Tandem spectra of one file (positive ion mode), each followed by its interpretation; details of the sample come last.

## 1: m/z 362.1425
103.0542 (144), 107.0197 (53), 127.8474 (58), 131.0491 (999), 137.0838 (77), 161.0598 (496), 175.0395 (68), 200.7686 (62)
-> By mass alone: 103.0542 C8H7+. Tentative formulas, best first: C13H25NNaO9+ 0.41. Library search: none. It comes off at 8.5 min.

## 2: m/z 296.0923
181.0649 (47, C13H9O+), 208.0763 (44, C14H10NO+), 235.0631 (999, C15H9NO2+•), 235.0906 (36), 236.0706 (77, C15H10NO2+), 263.0580 (434, C16H9NO3+•), 264.0655 (108, C16H10NO3+), 265.0732 (31), 266.0450 (63, C15H8NO4+), 280.0616 (31), 281.0691 (190), 296.0921 (167, C17H14NO4+ precursor)
-> [M+H]+ of C17H13NO4; a weak lead is Piperolactam D, COc1c(OC)c(O)c2c3c(cc4ccccc42)NC(=O)c13 or something close to it. It comes off at 8.5 min.

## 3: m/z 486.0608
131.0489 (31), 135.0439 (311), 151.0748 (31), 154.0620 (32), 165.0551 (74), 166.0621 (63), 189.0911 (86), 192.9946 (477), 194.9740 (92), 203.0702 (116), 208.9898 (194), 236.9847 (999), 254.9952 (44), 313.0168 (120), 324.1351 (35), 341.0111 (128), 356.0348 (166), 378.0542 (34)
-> Tentative formulas, best first: C21H16N3O9S+ 0.49. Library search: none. It comes off at 8.6 min.

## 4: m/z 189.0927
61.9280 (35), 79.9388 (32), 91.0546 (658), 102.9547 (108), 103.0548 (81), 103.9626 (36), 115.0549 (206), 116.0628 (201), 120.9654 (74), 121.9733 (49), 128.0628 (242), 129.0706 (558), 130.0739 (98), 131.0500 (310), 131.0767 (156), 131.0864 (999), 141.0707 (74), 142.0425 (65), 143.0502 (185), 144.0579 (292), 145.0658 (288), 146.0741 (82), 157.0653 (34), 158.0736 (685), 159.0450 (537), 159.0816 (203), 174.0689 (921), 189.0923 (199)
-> Precursor loses CH2O to 159.0816, C2H6O to 143.0502, C2H4O2 to 129.0706. By mass alone: 91.0546 C7H7+. Possible markers: 91.0546 (benzyl or tropylium). Formula: undetermined. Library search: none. It comes off at 8.6 min.

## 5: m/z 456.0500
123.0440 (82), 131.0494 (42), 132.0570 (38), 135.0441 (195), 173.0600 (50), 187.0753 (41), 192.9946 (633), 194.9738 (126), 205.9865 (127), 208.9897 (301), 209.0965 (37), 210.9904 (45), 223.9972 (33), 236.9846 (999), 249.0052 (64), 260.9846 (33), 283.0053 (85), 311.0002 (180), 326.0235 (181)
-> By mass alone: 123.0440 C7H7O2+. Tentative formulas, best first: C20H14N3O8S+ 0.24. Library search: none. It comes off at 8.6 min.

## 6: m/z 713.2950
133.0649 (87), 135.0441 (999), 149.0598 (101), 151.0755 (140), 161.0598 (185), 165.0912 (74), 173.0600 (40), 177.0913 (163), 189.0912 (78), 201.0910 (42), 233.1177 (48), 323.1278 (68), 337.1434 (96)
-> By mass alone: 165.0912 C10H13O2+, 151.0755 C9H11O2+. Tentative formulas, best first: C41H45O11+ 0.27. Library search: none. It comes off at 8.6 min.

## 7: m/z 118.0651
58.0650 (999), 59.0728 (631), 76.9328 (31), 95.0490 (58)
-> Composition C8H8N+; not identified further. It comes off at 8.7 min.

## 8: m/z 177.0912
53.9389 (159), 55.9343 (999), 57.8889 (41), 67.0541 (45, C5H7+), 72.9370 (217), 73.9445 (52), 79.0539 (82, C6H7+), 89.0385 (155, C7H5+), 90.9475 (145), 91.0540 (397, C7H7+), 93.0696 (105, C7H9+), 94.8995 (146), 95.0852 (72, C7H11+), 96.9608 (57), 103.0545 (93, C8H7+), 105.0701 (56, C8H9+), 107.0857 (49, C8H11+), 107.9504 (67), 115.0542 (137, C9H7+), 116.9660 (55), 117.0336 (100, C8H5O+), 117.0696 (175, C9H9+), 119.0480 (54), 119.0851 (54, C9H11+), 121.0648 (240, C8H9O+), 123.1158 (51), 128.9510 (100), 130.9820 (63), 131.0489 (229, C9H7O+), 131.0860 (57, C10H11+), 135.9269 (68), 135.9452 (44), 146.0726 (614, C10H10O+•), 149.0590 (43, C9H9O2+), 162.0669 (45), 177.0915 (105, C11H13O2+ precursor)
-> Composition C11H13O2+; not identified further. It comes off at 8.7 min.

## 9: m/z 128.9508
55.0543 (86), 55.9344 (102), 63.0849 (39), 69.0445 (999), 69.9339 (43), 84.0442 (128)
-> Best ion formula, uncertain: C2H3Cl2O2+. This spectrum alone may not be enough to confirm it. Some main peaks are unassigned, so the spectrum may be mixed. It comes off at 8.7 min.

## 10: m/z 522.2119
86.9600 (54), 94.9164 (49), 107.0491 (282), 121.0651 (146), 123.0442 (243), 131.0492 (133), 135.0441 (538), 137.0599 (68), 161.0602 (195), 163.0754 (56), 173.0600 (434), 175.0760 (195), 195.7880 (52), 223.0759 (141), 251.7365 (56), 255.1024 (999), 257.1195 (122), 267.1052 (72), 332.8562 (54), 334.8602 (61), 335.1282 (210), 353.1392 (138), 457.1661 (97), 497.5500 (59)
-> By mass alone: 137.0599 C8H9O2+, 123.0442 C7H7O2+, 121.0651 C8H9O+, 107.0491 C7H7O+. Formula: undetermined. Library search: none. It comes off at 8.7 min.

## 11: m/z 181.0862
54.9468 (81), 57.9347 (624), 65.0385 (61, C5H5+), 67.0540 (91, C5H7+), 70.9417 (286), 78.0463 (202, C6H6+•), 79.0541 (162, C6H7+), 81.0334 (62, C5H5O+), 88.9522 (127), 89.0385 (108, C7H5+), 90.0462 (77), 91.0541 (526, C7H7+), 95.0491 (308, C6H7O+), 98.9612 (192), 105.0335 (53, C7H5O+), 106.0412 (78), 107.0491 (160, C7H7O+), 108.0568 (100), 109.0647 (164, C7H9O+), 111.9683 (300), 116.9719 (625), 118.0412 (49), 120.0569 (67), 121.0647 (59, C8H9O+), 123.0440 (184, C7H7O2+), 129.9789 (61), 135.0441 (63, C8H7O2+), 136.0520 (208, C8H8O2+•), 137.0598 (459, C8H9O2+), 138.0677 (151, C8H10O2+•), 139.9882 (42), 148.0520 (999, C9H8O2+•), 151.0390 (165, C8H7O3+), 165.0550 (54, C9H9O3+), 166.0627 (50), 181.0862 (251, C10H13O3+ precursor)
-> [M+H-H2O]+ of C10H14O4; a weak lead is 3,4,5-Trimethoxybenzyl alcohol, COc1cc(CO)cc(OC)c1OC or something close to it. It comes off at 8.7 min.
Structure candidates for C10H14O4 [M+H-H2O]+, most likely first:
- 3,4,5-Trimethoxybenzyl alcohol, COc1cc(CO)cc(OC)c1OC, p=0.17
- something else, p=0.83

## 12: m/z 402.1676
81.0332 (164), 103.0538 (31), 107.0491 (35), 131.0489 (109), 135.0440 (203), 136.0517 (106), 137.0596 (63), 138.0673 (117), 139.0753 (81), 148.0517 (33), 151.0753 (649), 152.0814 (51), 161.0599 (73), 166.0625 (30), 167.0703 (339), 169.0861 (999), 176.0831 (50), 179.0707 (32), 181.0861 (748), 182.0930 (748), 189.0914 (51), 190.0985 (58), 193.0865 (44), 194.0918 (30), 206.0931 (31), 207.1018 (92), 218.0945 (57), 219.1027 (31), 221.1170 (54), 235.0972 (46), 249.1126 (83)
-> By mass alone: 169.0861 C9H13O3+, 167.0703 C9H11O3+, 151.0753 C9H11O2+, 81.0332 C5H5O+. Tentative formulas, best first: C18H29NO7P+ 0.10. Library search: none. It comes off at 8.8 min.

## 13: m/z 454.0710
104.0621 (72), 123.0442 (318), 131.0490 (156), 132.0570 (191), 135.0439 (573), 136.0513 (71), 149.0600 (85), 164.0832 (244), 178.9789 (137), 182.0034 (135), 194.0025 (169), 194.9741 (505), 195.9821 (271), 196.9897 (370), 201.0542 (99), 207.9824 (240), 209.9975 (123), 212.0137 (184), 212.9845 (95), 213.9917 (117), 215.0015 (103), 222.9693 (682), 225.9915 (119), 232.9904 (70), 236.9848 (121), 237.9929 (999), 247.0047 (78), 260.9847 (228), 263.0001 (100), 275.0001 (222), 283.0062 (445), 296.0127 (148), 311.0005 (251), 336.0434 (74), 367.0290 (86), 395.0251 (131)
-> Reads as metal adduct ion. It comes off at 8.8 min.

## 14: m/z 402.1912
81.0334 (177, C5H5O+), 107.0491 (50, C7H7O+), 117.1150 (32), 131.0498 (86, C9H7O+), 135.0439 (182, C8H7O2+), 136.0520 (96), 137.0600 (78, C8H9O2+), 138.0673 (126, C8H10O2+•), 139.0758 (54, C8H11O2+), 151.0755 (605, C9H11O2+), 152.0821 (68), 154.0625 (49), 161.0603 (68, C10H9O2+), 167.0705 (283, C9H11O3+), 169.0862 (999, C9H13O3+), 175.8585 (38), 176.0828 (37), 181.0862 (769, C10H13O3+), 182.0930 (697, C10H14O3+•), 189.0917 (117, C12H13O2+), 190.0990 (96), 207.1022 (60, C12H15O3+), 218.0939 (63), 219.1030 (42), 221.1185 (95), 249.1137 (76)
-> Best ion formula, uncertain: C22H28NO6+. It comes off at 8.8 min.

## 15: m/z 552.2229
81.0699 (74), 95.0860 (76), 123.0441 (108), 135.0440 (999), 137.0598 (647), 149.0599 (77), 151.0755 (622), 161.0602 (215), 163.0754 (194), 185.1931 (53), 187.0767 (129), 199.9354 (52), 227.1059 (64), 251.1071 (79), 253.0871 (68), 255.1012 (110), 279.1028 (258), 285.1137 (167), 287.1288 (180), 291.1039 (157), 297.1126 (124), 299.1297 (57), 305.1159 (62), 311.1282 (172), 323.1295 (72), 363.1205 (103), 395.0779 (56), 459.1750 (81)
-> By mass alone: 151.0755 C9H11O2+, 137.0598 C8H9O2+, 123.0441 C7H7O2+, 95.0860 C7H11+, 81.0699 C6H9+. Formula: undetermined. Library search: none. It comes off at 8.9 min.

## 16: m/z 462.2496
151.0755 (169, C9H11O2+), 177.0911 (427, C11H13O2+), 181.0861 (999, C10H13O3+), 221.0817 (65), 223.0973 (54, C12H15O4+), 261.1131 (34), 399.1806 (46, C23H27O6+)
-> Best ion formula, uncertain: C25H36NO7+. It comes off at 8.9 min.

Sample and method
Sample origin: Piper
Mass spectrometer: Orbitrap ID-X
Preparation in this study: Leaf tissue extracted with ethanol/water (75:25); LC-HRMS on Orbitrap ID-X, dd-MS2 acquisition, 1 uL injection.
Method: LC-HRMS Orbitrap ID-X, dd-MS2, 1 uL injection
Material: leaf
Extract: ethanol/water 75:25
Study: Piper Plants LC-HRMS Screening
MassIVE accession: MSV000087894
